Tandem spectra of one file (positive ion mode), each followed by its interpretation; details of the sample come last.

{"title": "F1", "precursorCharge": "1+", "parentMz": 585.5200, "peak_list": {"91.054": [196, "C7H7+"], "93.070": [374, "C7H9+"], "95.085": [999, "C7H11+"], "97.065": [217, "C6H9O+"], "97.101": [234, "C7H13+"], "105.070": [230, "C8H9+"], "107.085": [300, "C8H11+"], "109.101": [525, "C8H13+"], "119.085": [250, "C9H11+"], "121.101": [381, "C9H13+"], "123.117": [249, "C9H15+"], "133.101": [177, "C10H13+"], "135.117": [194, "C10H15+"], "147.117": [154, "C11H15+"]}}
Best ion formula, uncertain: C39H69O3+. Another ion of the same compound would help confirm this. Observed at 3425 s.

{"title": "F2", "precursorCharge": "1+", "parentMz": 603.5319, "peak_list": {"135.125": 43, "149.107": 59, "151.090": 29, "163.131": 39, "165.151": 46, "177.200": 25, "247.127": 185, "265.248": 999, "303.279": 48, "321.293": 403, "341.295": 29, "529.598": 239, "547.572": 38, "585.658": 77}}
Best ion formula, uncertain: C39H71O4+. Some main peaks are unassigned, so the spectrum may be mixed. Observed at 3427 s.

{"title": "F3", "precursorCharge": "1+", "parentMz": 636.5898, "peak_list": {"267.268": 13, "281.247": [49, "C18H33O2+"], "283.263": [999, "C18H35O2+"], "309.278": [947, "C20H37O2+"], "311.293": [45, "C20H39O2+"], "636.583": 146}}
C40H78NO4+; most likely C40H78NO4 as [M]+. No structure assigned. Observed at 3434 s.
Candidates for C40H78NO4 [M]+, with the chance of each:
  CCCCCCCCC=CCCCCCCCC(=O)OCC[N+](C)(C)CCOC(=O)CCCCCCCCCCCCCCC (in silico), p=0.21
  not listed, p=0.79

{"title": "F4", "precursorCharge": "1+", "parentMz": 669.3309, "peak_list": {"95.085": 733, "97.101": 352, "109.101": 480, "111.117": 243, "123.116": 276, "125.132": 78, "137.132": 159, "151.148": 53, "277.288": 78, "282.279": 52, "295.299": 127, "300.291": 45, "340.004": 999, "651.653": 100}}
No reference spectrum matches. No confident formula. By mass alone: 151.148 C11H19+, 137.132 C10H17+, 125.132 C9H17+, 123.116 C9H15+, 111.117 C8H15+, 109.101 C8H13+, 97.101 C7H13+, 95.085 C7H11+. Observed at 3437 s.

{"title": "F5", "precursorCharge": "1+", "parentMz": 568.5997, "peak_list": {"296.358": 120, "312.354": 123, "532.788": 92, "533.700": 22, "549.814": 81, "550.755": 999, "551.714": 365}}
Composition C37H78NO2+; not identified further. A better scan would help confirm this. Observed at 3445 s.

{"title": "F6", "precursorCharge": "1+", "parentMz": 700.5243, "peak_list": {"311.335": 50, "337.365": 249, "338.240": 10, "362.357": 35, "364.358": [999, "C24H46NO+"], "365.240": 35, "388.358": 13, "390.401": 285, "391.280": 10, "392.456": 38, "559.640": 20, "568.713": 14, "682.647": 176}}
Probably PE 34:1, C39H76NO8P, as [M+H-H2O]+. Observed at 3453 s.

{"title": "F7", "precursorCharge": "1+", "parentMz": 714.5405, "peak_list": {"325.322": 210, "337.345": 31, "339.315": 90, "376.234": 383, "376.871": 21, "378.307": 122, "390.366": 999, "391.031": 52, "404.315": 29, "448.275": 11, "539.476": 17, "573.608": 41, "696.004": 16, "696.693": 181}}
Composition C40H77NO7P+; not identified further. A better scan would help confirm this. Some main peaks are unassigned, so the spectrum may be mixed. Observed at 3456 s.

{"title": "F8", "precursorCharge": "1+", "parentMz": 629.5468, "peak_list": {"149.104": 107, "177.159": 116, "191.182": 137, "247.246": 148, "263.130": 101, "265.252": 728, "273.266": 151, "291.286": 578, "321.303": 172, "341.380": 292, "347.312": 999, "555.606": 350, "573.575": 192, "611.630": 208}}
Best ion formula, uncertain: C41H73O4+. Some main peaks are unassigned, so the spectrum may be mixed. Observed at 3476 s.

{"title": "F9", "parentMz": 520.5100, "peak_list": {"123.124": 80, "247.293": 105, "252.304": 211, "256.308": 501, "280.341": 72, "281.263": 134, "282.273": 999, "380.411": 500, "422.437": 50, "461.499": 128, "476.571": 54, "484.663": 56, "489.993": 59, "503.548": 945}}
Composition C34H66NO2+; not identified further. A better scan would help confirm this. Some main peaks are unassigned, so the spectrum may be mixed. Observed at 3489 s.

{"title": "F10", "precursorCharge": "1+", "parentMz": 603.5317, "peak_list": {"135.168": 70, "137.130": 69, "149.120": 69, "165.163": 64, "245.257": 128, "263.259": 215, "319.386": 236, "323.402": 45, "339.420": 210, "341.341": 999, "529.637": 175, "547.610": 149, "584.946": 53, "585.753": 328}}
Best ion formula, uncertain: C39H71O4+. Observed at 3490 s.

{"title": "F11", "parentMz": 537.5300, "peak_list": {"254.247": 19, "281.295": [230, "C18H37N2+"], "282.279": [999, "C18H36NO+"], "299.305": [361, "C18H39N2O+"], "310.310": 23, "537.534": [12, "precursor"]}}
[M+H]+ of C34H68N2O2; probably N-[2-(hexadecanoylamino)ethyl]hexadecanamide, CCCCCCCCCCCCCCCC(=O)NCCNC(=O)CCCCCCCCCCCCCCC or a near isomer. Likely class: Fatty Acyls. Observed at 3494 s.
Candidates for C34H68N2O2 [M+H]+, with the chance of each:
  N-[2-(hexadecanoylamino)ethyl]hexadecanamide, CCCCCCCCCCCCCCCC(=O)NCCNC(=O)CCCCCCCCCCCCCCC, p=0.73
  2-hexyl-N-[2-(2-hexyldecanoylamino)ethyl]decanamide, CCCCCCCCC(CCCCCC)C(=O)NCCNC(=O)C(CCCCCC)CCCCCCCC, p=0.04
  not listed, p=0.23

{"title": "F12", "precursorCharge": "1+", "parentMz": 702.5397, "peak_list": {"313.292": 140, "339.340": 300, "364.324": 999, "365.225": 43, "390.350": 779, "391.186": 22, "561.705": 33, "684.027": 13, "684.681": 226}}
Composition C39H77NO7P+; not identified further. A better scan would help confirm this. Observed at 3499 s.

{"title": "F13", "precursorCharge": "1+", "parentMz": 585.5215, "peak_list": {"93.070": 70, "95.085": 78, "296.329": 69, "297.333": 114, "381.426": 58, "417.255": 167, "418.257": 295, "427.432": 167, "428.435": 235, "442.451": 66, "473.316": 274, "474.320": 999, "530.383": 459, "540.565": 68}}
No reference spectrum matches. No confident formula. By mass alone: 95.085 C7H11+, 93.070 C7H9+. Observed at 3500 s.

{"title": "F14", "precursorCharge": "1+", "parentMz": 561.5218, "peak_list": {"91.054": [113, "C7H7+"], "93.070": [456, "C7H9+"], "95.085": [999, "C7H11+"], "97.065": [388, "C6H9O+"], "97.101": [368, "C7H13+"], "107.085": [356, "C8H11+"], "109.101": [525, "C8H13+"], "111.080": [77, "C7H11O+"], "111.117": [105, "C8H15+"], "121.101": [533, "C9H13+"], "123.116": [198, "C9H15+"], "135.117": [367, "C10H15+"], "149.132": [119, "C11H17+"], "279.267": [645, "C19H35O+"]}}
C37H69O3+; most likely C37H68O3 as [M+H]+. No structure assigned. Observed at 3505 s.

{"title": "F15", "parentMz": 706.5100, "peak_list": {"125.000": 25, "184.073": 999, "229.984": 19, "232.109": 24, "267.290": 36, "268.926": 22, "339.290": [40, "C21H39O3+"], "340.292": 162, "341.296": 177, "342.297": [161, "C20H40NO3+"], "343.300": 45, "470.962": 23, "538.167": 26, "565.551": 32}}
Best ion formula, uncertain: C39H74NNaO6P+. Another ion of the same compound would help confirm this. Observed at 3521 s.

{"title": "F16", "precursorCharge": "1+", "parentMz": 587.5372, "peak_list": {"91.054": [152, "C7H7+"], "93.070": [339, "C7H9+"], "95.085": [999, "C7H11+"], "97.064": [205, "C6H9O+"], "97.101": [249, "C7H13+"], "107.085": [230, "C8H11+"], "109.101": [559, "C8H13+"], "110.104": 151, "119.085": [157, "C9H11+"], "121.101": [409, "C9H13+"], "123.116": [180, "C9H15+"], "133.101": [195, "C10H13+"], "135.116": [320, "C10H15+"], "306.287": 155}}
Best ion formula, uncertain: C39H71O3+. Observed at 3524 s.

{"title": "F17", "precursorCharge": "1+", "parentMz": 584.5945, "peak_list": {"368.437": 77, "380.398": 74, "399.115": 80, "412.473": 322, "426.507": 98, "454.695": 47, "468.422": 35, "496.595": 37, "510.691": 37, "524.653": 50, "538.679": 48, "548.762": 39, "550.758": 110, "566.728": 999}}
Best ion formula, uncertain: C37H78NO3+. A better scan would help confirm this. Some main peaks are unassigned, so the spectrum may be mixed. Observed at 3542 s.

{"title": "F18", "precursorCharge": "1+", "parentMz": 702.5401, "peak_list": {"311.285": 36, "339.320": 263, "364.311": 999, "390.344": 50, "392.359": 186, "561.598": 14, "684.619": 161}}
C39H77NO7P+; most likely C39H76NO7P as [M+H]+. No structure assigned. A better scan would help confirm this. Observed at 3559 s.

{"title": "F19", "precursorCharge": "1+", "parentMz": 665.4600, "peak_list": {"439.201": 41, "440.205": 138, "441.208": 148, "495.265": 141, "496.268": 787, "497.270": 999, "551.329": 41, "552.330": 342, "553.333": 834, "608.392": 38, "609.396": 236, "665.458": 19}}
Best ion formula, uncertain: C42H64O4P+. The selected precursor is its M+2 isotope peak. Observed at 3571 s.

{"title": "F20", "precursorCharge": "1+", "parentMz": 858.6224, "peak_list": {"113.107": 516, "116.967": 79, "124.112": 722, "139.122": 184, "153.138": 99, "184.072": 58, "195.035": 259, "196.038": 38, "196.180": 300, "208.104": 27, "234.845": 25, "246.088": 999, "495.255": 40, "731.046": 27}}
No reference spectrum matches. No confident formula. By mass alone: 153.138 C9H17N2+, 139.122 C8H15N2+, 124.112 C8H14N+, 113.107 C6H13N2+. Observed at 3572 s.

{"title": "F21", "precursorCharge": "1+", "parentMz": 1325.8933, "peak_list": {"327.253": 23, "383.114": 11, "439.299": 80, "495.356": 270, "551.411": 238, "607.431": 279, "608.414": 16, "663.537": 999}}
Best ion formula, uncertain: C84H127O8P2+. Another ion of the same compound would help confirm this. Some main peaks are unassigned, so the spectrum may be mixed. Observed at 3577 s.

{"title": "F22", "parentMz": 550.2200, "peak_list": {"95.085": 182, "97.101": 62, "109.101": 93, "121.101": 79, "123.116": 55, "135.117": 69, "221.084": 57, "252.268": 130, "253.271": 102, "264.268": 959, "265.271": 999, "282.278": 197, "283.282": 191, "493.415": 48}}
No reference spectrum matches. No confident formula. By mass alone: 135.117 C10H15+, 123.116 C9H15+, 121.101 C9H13+, 109.101 C8H13+, 97.101 C7H13+, 95.085 C7H11+. Observed at 3581 s.

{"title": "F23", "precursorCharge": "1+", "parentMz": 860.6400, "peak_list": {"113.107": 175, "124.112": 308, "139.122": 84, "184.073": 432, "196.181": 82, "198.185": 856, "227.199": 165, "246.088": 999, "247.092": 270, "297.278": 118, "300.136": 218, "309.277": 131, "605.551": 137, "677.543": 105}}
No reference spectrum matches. No confident formula. By mass alone: 139.122 C8H15N2+, 124.112 C8H14N+, 113.107 C6H13N2+. Observed at 3595 s.

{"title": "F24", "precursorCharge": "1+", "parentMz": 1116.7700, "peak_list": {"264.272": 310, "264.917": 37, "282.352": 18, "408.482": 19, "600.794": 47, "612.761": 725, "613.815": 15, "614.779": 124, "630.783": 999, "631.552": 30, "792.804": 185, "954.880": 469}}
Best ion formula, uncertain: C60H110NO17+. A better scan would help confirm this. Some main peaks are unassigned, so the spectrum may be mixed. Observed at 3601 s.

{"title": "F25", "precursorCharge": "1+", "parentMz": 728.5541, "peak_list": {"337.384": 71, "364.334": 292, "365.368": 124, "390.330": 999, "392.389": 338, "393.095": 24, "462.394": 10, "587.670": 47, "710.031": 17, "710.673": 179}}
Composition C41H79NO7P+; not identified further. A better scan would help confirm this. Observed at 3603 s.

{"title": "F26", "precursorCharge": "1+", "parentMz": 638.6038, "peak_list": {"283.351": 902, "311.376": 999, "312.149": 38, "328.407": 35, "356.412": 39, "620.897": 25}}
Composition C40H80NO4+; not identified further. A better scan would help confirm this. Some main peaks are unassigned, so the spectrum may be mixed. Observed at 3603 s.

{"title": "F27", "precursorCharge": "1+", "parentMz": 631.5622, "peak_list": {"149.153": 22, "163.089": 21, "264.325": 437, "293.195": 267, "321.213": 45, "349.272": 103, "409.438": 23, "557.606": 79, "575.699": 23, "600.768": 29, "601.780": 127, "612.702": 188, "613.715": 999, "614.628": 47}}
Composition C41H75O4+; not identified further. A better scan would help confirm this. Some main peaks are unassigned, so the spectrum may be mixed. Observed at 3603 s.

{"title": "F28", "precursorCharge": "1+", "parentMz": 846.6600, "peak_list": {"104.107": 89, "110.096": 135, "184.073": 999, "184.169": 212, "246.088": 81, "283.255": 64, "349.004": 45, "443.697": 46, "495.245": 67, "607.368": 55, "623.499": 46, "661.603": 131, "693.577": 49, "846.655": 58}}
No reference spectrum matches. No confident formula. By mass alone: 110.096 C7H12N+, 104.107 C5H14NO+. Observed at 3606 s.

{"title": "F29", "precursorCharge": "1+", "parentMz": 1090.7548, "peak_list": {"91.039": 11, "97.028": 21, "127.039": 20, "145.049": 19, "252.268": [123, "C17H34N+"], "264.268": [999, "C18H34N+"], "282.278": [143, "C18H36NO+"], "340.357": 32, "574.591": 27, "586.591": 54, "588.607": 73, "604.601": [106, "C40H78NO2+"], "766.654": 11}}
Tentatively CCCCCCCCCCCCCC=CC(O)C(COC1OC(COC2OC(CO)C(OC3OC(CO)C(O)C(O)C3O)C(O)C2O)C(O)C(O)C1O)NC(=O)CCCCCCCCCCCCCCCCCCCCC or a related isomer (C58H109NO18, [M+H-H2O]+). Likely class: Sphingolipids. Observed at 3609 s.
Candidates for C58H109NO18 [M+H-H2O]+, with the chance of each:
  CCCCCCCCCCCCCC=CC(O)C(COC1OC(CO)C(OC2OC(CO)C(OC3OC(CO)C(O)C(O)C3O)C(O)C2O)C(O)C1O)NC(=O)CCCCCCCCCCCCCCCCCCCCC, p=0.05
  CCCCCCCCCCCCCC=CC(O)C(COC1OC(COC2OC(CO)C(OC3OC(CO)C(O)C(O)C3O)C(O)C2O)C(O)C(O)C1O)NC(=O)CCCCCCCCCCCCCCCCCCCCC, p=0.05
  not listed, p=0.90

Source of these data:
Species: Homo sapiens
Mass spectrometer: LTQ Orbitrap Velos
Study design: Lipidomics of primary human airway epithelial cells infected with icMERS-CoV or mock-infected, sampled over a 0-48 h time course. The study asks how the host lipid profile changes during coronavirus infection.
Treatment: mock infection
Time: 48 h
Material: primary human airway epithelial cells
Method: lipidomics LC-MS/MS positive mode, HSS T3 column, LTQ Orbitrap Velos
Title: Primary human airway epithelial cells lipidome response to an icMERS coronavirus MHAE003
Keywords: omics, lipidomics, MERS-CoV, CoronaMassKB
